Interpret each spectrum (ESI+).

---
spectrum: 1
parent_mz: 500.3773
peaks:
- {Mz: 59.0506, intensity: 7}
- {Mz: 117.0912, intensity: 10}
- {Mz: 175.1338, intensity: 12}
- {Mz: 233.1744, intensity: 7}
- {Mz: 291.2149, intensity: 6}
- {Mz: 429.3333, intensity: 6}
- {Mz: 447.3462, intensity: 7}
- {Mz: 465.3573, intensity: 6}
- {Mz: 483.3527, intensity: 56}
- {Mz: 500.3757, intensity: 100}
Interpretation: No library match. No confident formula. Precursor loses NH3 to 483.3527. Eluted at 34 s.

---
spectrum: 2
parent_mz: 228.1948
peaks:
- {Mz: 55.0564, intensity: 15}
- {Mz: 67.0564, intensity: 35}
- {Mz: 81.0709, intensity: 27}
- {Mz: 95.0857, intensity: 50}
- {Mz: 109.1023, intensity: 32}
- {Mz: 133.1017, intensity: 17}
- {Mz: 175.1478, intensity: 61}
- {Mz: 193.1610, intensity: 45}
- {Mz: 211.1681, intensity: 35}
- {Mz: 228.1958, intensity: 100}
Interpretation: The ion is C13H26NO2+. This scan alone may not settle the call. Confidence 0.97. Eluted at 35 s.
Assigned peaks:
  228.1958 C13H26NO2+ precursor
  175.1478 C13H19+ loss of 2 H2O + NH3
  133.1017 C10H13+ loss of C3H13NO2
  109.1023 C8H13+
  95.0857 C7H11+
  81.0709 C6H9+

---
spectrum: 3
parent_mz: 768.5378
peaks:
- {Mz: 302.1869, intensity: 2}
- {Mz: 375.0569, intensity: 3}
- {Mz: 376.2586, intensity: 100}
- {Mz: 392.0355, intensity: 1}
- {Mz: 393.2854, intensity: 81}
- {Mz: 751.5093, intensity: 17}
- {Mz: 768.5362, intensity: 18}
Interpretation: [2M+NH4]+ of C21H33N3O3; best candidate, uncertain: CC(C)(C)C(=O)Nc1cc(NC(=O)C(C)(C)C)cc(NC(=O)C(C)(C)C)c1. Another ion of the same compound would help confirm this. Confidence 0.60. Eluted at 36 s.
Assigned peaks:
  768.5362 C42H70N7O6+ precursor
  751.5093 C42H67N6O6+ loss of NH3

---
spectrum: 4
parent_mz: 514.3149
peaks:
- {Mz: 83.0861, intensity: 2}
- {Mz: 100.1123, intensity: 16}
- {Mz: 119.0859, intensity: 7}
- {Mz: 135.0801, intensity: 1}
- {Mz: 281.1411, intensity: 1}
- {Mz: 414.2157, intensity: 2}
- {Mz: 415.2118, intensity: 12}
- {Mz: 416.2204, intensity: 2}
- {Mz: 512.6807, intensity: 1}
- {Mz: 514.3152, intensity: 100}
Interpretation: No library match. No confident formula. By mass alone: 119.0859 C9H11+, 100.1123 C6H14N+, 83.0861 C6H11+. Eluted at 41 s.

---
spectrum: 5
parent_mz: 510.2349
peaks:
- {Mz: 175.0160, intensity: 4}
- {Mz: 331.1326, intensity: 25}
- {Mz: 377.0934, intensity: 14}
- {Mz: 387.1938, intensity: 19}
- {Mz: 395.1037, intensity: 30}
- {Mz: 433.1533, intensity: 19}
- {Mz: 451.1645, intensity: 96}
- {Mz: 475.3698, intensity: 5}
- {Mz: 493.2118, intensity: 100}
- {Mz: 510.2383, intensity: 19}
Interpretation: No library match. No confident formula. Precursor loses NH3 to 493.2118, C3H9N to 451.1645. Eluted at 52 s.

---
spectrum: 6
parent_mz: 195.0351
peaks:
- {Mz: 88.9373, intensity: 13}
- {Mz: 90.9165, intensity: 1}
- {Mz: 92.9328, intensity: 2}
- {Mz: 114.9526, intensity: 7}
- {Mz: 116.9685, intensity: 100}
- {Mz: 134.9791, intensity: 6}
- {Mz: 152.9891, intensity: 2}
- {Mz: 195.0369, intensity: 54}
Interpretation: Reads as inorganic or metal-containing ion. Confidence 0.80. Eluted at 53 s.

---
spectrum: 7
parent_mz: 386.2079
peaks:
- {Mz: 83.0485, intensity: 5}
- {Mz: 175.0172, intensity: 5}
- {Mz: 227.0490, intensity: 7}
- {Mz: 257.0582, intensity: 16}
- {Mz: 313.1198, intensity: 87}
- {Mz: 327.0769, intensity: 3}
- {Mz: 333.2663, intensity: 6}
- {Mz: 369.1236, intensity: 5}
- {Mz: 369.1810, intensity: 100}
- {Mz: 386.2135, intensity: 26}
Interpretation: Tentative composition C19H33NO5P+. Confidence 0.57. Eluted at 56 s.
Assigned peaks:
  386.2135 C19H33NO5P+ precursor
  369.1810 C19H30O5P+ loss of NH3
  313.1198 C15H22O5P+ loss of C4H11N
  257.0582 C11H14O5P+
  83.0485 C5H7O+

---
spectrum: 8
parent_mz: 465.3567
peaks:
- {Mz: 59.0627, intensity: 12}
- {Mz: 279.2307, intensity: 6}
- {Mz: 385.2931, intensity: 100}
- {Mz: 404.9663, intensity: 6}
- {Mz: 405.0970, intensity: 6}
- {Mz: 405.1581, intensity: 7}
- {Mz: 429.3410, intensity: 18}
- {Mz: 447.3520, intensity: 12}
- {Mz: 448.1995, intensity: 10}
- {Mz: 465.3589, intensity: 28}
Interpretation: Tentative composition C28H49O5+. This scan alone may not settle the call. Confidence 0.73. Eluted at 59 s.
Assigned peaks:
  465.3589 C28H49O5+ precursor
  385.2931 C22H41O5+ loss of C6H8
  279.2307 C18H31O2+

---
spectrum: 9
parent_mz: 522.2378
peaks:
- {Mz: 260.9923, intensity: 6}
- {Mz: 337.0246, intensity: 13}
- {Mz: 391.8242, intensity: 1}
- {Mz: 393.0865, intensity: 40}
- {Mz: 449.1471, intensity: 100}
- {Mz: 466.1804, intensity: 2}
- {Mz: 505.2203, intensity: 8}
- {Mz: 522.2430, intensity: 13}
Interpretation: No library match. Ranked ion formulas (unconfirmed): C23H40NO10S+, score 0.13. Eluted at 59 s.

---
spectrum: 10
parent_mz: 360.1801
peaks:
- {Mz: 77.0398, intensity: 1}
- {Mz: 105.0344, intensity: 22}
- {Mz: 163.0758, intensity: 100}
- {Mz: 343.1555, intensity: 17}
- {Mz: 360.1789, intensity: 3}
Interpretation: [M+NH4]+ of C20H22O5; a weak lead is Di(propylene glycol) dibenzoate, CC(COCC(C)OC(=O)c1ccccc1)OC(=O)c1ccccc1 or something close to it. Confidence 0.58. Eluted at 61 s.
Possible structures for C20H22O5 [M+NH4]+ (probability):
  0.40 Di(propylene glycol) dibenzoate, CC(COCC(C)OC(=O)c1ccccc1)OC(=O)c1ccccc1
  0.08 3-(3-benzoyloxypropoxy)propyl benzoate, O=C(OCCCOCCCOC(=O)c1ccccc1)c1ccccc1
  0.04 2-(2-benzoyloxypropoxy)propyl benzoate, CC(COC(=O)c1ccccc1)OCC(C)OC(=O)c1ccccc1
  0.03 2-(1-benzoyloxypropan-2-yloxy)propyl benzoate, CC(COC(=O)c1ccccc1)OC(C)COC(=O)c1ccccc1
  0.45 not listed
Assigned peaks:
  360.1789 C20H26NO5+ precursor
  343.1555 C20H23O5+ loss of NH3
  163.0758 C10H11O2+
  105.0344 C7H5O+

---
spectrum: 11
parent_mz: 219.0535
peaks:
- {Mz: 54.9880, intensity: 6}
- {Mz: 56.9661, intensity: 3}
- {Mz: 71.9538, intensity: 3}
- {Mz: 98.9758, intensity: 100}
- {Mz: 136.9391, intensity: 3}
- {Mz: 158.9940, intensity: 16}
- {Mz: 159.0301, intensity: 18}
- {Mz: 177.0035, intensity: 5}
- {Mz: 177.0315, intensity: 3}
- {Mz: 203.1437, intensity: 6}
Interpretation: Reads as metal adduct ion. Confidence 0.60. Eluted at 64 s.

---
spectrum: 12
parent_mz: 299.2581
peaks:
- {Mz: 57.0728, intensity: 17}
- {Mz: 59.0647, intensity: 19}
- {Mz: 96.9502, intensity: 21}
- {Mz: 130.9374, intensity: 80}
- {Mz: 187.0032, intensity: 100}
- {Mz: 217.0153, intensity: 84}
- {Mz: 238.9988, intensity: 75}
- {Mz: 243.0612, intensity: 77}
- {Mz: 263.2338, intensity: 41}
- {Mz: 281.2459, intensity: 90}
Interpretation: Tentative composition C18H35O3+. Much of the strong signal is not assigned to this ion. Eluted at 64 s.

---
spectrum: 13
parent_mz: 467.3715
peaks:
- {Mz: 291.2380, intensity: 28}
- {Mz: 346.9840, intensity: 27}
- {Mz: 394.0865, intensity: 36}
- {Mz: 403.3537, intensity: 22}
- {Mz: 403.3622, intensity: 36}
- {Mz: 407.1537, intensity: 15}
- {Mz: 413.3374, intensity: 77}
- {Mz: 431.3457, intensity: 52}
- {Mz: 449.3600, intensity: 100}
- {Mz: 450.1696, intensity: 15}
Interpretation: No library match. No confident formula. Precursor loses H2O to 449.3600. Eluted at 66 s.

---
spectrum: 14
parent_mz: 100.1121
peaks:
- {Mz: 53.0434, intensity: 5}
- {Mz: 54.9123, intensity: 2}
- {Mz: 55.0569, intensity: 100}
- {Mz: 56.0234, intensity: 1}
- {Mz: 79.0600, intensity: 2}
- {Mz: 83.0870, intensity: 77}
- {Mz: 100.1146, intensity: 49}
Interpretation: The ion is C6H14N+. Eluted at 68 s.

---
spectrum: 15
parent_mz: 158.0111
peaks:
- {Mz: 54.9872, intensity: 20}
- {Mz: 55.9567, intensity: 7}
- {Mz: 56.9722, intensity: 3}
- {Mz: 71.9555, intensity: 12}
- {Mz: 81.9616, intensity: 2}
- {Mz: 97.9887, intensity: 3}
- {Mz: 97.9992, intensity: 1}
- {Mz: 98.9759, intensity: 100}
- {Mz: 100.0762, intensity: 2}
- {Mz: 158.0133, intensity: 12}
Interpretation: Reads as inorganic or metal-containing ion. Confidence 0.80. Eluted at 71 s.

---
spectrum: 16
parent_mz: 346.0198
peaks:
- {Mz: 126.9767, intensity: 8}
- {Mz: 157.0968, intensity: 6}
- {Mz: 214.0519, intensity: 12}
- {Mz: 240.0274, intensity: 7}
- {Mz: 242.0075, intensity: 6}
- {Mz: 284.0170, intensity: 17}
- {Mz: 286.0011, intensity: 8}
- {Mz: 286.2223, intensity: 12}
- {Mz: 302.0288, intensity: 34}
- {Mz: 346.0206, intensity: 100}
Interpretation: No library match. No confident formula. Precursor loses C2H4O2 to 286.0011. Eluted at 71 s.

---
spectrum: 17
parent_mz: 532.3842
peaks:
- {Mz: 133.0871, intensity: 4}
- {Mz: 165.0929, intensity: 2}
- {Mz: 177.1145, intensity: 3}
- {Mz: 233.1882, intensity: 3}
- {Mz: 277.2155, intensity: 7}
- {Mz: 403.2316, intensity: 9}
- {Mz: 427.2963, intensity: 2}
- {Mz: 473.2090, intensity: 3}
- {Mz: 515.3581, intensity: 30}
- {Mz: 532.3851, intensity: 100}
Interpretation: [M+NH4]+ of C28H50O8, probably CC(C)(C)CC(C)(C)c1ccc(OCCOCCOCCOCCOCCOCCOCCO)cc1. This scan alone may not settle the call. Confidence 0.70. Eluted at 73 s.
Possible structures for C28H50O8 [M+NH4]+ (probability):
  0.70 CC(C)(C)CC(C)(C)c1ccc(OCCOCCOCCOCCOCCOCCOCCO)cc1
  0.03 CCCCCC(C)(C)c1ccc(OCCOCCOCCOCCOCCOCCOCCO)cc1
  0.27 not listed
Assigned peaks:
  532.3851 C28H54NO8+ precursor
  515.3581 C28H51O8+ loss of NH3
  403.2316 C20H35O8+
  277.2155 C18H29O2+

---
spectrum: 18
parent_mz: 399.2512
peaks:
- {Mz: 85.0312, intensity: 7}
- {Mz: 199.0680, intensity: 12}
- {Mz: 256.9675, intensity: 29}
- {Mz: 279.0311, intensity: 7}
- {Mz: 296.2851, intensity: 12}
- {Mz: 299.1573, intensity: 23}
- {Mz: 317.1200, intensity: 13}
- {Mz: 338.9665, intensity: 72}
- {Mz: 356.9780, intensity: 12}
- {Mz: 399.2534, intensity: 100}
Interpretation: The ion is C18H40O7P+. This scan alone may not settle the call. Eluted at 74 s.

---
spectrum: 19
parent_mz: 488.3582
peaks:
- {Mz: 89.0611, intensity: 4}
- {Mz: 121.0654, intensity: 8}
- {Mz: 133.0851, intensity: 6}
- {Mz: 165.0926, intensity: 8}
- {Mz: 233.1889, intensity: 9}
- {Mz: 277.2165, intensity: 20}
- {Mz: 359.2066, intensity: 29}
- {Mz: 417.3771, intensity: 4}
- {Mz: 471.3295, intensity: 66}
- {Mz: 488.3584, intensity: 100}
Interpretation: [M+NH4]+ of C26H46O7, probably CC(C)(C)CC(C)(C)c1ccc(OCCOCCOCCOCCOCCOCCO)cc1. Confidence 0.78. Eluted at 74 s.
Possible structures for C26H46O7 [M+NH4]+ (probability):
  0.78 CC(C)(C)CC(C)(C)c1ccc(OCCOCCOCCOCCOCCOCCO)cc1
  0.22 not listed
Assigned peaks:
  488.3584 C26H50NO7+ precursor
  471.3295 C26H47O7+ loss of NH3
  359.2066 C18H31O7+
  233.1889 C16H25O+
  165.0926 C10H13O2+
  121.0654 C8H9O+

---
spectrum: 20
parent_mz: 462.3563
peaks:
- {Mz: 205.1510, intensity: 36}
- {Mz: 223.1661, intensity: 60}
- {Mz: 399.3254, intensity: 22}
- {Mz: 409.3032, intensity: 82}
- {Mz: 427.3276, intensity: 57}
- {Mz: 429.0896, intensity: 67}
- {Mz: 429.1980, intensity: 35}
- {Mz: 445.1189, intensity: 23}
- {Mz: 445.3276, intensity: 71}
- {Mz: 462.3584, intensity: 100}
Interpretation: Tentative composition C28H48NO4+. Much of the strong signal is not assigned to this ion. Eluted at 77 s.

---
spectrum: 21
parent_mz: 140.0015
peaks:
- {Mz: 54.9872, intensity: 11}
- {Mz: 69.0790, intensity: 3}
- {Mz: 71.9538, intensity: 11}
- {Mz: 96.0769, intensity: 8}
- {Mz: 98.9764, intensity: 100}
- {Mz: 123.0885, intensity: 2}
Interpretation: Reads as inorganic or metal-containing ion. Confidence 0.80. Eluted at 79 s.

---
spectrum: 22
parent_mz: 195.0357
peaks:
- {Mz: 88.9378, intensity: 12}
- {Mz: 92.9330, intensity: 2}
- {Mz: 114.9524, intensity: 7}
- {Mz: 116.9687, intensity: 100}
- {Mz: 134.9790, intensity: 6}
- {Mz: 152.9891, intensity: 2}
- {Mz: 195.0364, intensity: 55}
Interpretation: Reads as inorganic or metal-containing ion. Confidence 0.80. Eluted at 79 s.

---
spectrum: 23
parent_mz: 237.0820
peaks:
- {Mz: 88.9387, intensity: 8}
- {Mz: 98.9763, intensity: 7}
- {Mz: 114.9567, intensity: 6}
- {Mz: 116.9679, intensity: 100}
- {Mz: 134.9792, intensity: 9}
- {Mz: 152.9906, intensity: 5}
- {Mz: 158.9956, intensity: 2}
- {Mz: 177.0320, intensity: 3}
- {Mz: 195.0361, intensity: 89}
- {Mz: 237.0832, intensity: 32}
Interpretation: Probably not a sample metabolite as such: calcium adduct ion, CaC8H21O3S+. Confidence 0.93. Eluted at 81 s.

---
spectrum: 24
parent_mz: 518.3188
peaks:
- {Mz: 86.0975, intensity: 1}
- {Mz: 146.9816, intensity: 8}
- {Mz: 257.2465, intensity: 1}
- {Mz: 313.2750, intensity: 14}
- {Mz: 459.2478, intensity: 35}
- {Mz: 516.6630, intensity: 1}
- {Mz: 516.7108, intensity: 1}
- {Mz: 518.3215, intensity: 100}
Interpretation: A weak lead: LPC 16:0, C24H50NO7P, [M+Na]+. Confidence 0.63. Eluted at 92 s.
Assigned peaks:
  518.3215 C24H50NNaO7P+ precursor
  459.2478 C21H41NaO7P+ loss of C3H9N
  313.2750 C19H37O3+
  146.9816 C2H5NaO4P+

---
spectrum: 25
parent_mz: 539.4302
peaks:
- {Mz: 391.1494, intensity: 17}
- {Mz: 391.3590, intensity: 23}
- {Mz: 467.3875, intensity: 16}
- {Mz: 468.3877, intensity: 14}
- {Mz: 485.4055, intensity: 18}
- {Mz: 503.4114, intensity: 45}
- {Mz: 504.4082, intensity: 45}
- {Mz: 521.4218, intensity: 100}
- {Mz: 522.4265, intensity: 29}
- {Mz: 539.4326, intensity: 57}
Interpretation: Tentative composition C32H59O6+. Confidence 0.77. Eluted at 93 s.
Possible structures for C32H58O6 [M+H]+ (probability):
  0.10 13,20-dioxodotriacontanedioic acid, O=C(O)CCCCCCCCCCCC(=O)CCCCCCC(=O)CCCCCCCCCCCC(=O)O
  0.90 not listed
Assigned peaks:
  539.4326 C32H59O6+ precursor
  521.4218 C32H57O5+ loss of H2O
  503.4114 C32H55O4+ loss of 2 H2O
  467.3875 C32H51O2+ loss of H8O4
  391.3590 C26H47O2+

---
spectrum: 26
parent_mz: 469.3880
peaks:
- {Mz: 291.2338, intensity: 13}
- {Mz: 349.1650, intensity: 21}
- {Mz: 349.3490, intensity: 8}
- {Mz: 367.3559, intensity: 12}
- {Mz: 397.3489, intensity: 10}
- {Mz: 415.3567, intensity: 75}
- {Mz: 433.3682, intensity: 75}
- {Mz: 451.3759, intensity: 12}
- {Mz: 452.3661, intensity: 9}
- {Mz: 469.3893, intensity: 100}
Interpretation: Ion C28H53O5+, likely [M+H]+ of C28H52O5; structure open. Confidence 0.86. Eluted at 94 s.
Assigned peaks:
  469.3893 C28H53O5+ precursor
  433.3682 C28H49O3+ loss of 2 H2O
  415.3567 C28H47O2+ loss of 3 H2O
  397.3489 C28H45O+ loss of H8O4
  367.3559 C24H47O2+
  349.3490 C24H45O+

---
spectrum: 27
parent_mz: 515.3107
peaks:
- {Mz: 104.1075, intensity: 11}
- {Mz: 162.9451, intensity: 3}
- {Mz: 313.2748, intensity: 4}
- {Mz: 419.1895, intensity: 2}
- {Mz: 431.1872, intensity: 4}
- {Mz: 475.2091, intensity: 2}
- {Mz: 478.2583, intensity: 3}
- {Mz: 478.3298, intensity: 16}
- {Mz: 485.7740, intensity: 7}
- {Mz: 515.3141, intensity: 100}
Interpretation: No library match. No confident formula. By mass alone: 104.1075 C5H14NO+. Possible markers: 104.1075 (choline). Eluted at 100 s.

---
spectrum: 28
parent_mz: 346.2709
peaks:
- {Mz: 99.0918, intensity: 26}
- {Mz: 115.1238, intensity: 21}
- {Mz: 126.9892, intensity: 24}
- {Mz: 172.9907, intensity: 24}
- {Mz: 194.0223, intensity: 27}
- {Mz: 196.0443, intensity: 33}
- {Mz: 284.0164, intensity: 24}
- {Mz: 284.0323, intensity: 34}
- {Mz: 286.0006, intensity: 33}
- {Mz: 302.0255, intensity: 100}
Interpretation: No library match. No confident formula. By mass alone: 115.1238 C6H15N2+, 99.0918 C5H11N2+. Eluted at 101 s.

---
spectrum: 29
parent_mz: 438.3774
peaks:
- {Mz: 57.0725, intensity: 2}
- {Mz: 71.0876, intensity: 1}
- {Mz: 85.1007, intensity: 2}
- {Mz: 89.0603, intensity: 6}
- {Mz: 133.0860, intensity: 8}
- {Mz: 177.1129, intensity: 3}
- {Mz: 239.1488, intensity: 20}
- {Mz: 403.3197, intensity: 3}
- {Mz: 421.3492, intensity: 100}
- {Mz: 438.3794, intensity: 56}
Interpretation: The ion is C23H52NO6+. This scan alone may not settle the call. Eluted at 110 s.

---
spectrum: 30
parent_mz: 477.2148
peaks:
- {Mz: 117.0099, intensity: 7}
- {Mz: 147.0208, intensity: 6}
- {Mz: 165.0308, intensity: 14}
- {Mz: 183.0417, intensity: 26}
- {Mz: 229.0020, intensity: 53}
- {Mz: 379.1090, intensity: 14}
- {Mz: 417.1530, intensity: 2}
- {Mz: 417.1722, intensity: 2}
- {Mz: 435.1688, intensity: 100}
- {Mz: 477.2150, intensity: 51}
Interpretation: Tentative composition C22H39O7P2+. Confidence 0.74. Eluted at 110 s.
Assigned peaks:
  477.2150 C22H39O7P2+ precursor
  435.1688 C19H33O7P2+ loss of C3H6
  379.1090 C15H25O7P2+ loss of C7H14
  229.0020 C5H11O6P2+
  165.0308 C5H10O4P+
  147.0208 C5H8O3P+

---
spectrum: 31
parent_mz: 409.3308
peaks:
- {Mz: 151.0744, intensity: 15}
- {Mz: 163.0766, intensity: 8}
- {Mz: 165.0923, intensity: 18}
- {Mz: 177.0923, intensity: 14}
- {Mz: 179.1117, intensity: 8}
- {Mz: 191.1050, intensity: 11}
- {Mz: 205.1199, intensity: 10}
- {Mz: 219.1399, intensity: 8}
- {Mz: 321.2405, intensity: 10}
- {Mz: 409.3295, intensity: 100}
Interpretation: Tentative composition C25H45O4+. This scan alone may not settle the call. Eluted at 120 s.

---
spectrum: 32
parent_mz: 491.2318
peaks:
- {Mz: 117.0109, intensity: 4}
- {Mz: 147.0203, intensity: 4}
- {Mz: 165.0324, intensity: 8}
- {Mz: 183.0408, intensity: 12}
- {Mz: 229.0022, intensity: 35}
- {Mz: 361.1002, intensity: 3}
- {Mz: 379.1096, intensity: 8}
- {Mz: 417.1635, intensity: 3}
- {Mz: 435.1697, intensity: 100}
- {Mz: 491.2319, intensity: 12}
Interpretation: Tentative composition C23H41O7P2+. Class: Benzene and substituted derivatives. Confidence 0.59. Eluted at 120 s.
Assigned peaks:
  491.2319 C23H41O7P2+ precursor
  435.1697 C19H33O7P2+ loss of C4H8
  379.1096 C15H25O7P2+
  229.0022 C5H11O6P2+
  165.0324 C5H10O4P+
  147.0203 C5H8O3P+

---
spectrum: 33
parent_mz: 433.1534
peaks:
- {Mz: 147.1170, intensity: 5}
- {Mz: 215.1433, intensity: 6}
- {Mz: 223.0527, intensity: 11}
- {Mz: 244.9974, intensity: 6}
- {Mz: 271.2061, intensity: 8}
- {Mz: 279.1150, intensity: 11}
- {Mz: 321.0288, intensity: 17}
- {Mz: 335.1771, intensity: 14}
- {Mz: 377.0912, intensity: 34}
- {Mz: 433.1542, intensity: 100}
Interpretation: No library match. Ranked ion formulas (unconfirmed): C24H27NaO4P+, score 0.09. Precursor loses C4H8 to 377.0912, H3PO4 to 335.1771. By mass alone: 147.1170 C11H15+. Eluted at 130 s.

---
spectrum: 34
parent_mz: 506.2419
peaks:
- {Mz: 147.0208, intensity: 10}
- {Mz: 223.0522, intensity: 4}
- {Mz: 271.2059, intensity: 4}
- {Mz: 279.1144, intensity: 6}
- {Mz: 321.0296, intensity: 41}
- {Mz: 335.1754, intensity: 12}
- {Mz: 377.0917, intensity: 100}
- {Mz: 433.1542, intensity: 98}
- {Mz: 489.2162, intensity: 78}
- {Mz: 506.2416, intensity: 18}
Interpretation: Ion C23H42NO7P2+, likely [M+NH4]+ of C23H38O7P2; structure open. Confidence 0.81. Eluted at 131 s.
Possible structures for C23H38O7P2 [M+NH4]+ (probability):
  0.18 CC(C)(C)c1cc(C(C)(C)C)c(OP2OCC3(CO2)COP(=O)(O)OC3)c(C(C)(C)C)c1 (in silico)
  0.82 not listed
Assigned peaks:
  506.2416 C23H42NO7P2+ precursor
  489.2162 C23H39O7P2+ loss of NH3
  433.1542 C19H31O7P2+ loss of C4H11N
  377.0917 C15H23O7P2+
  321.0296 C11H15O7P2+
  223.0522 C11H12O3P+
  147.0208 C5H8O3P+

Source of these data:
Organism or sample type: Homo sapiens
Sample metadata: method: QTOF positive mode; time: baseline before first ECT; treatment: electroconvulsive therapy; material: blood plasma; clinical group: treatment-resistant depression
Dataset: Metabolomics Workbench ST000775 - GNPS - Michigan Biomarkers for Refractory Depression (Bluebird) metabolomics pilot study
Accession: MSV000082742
